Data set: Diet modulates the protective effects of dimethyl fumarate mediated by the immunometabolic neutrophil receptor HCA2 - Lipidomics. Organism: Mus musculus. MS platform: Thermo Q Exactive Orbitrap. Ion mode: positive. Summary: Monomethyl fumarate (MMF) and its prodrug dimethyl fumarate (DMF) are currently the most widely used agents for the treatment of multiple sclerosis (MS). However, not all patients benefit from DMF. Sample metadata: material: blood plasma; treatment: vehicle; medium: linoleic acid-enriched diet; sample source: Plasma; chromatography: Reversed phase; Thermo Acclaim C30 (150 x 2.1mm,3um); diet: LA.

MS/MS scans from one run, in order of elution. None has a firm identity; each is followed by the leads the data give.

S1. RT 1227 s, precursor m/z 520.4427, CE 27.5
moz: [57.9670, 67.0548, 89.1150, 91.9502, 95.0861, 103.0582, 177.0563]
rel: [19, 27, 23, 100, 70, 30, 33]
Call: Ion formula probably C33H59O4+. The selected precursor is its M+1 isotope peak.

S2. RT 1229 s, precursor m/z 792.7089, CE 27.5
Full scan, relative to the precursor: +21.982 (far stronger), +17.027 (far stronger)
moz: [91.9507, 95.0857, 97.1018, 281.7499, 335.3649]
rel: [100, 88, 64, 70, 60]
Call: Ion formula probably C49H94NO6+.

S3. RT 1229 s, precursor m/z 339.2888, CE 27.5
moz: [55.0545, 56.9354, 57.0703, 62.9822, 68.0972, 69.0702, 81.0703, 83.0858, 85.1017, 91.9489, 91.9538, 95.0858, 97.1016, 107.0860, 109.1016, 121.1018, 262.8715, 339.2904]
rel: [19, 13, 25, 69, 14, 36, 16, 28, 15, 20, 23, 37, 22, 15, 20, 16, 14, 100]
annotation: ["C4H7+", null, "C4H9+", null, null, "C5H9+", "C6H9+", "C6H11+", "C6H13+", null, null, "C7H11+", "C7H13+", "C8H11+", "C8H13+", "C9H13+", null, "precursor"]
Call: Composition C21H39O3+; not identified further.
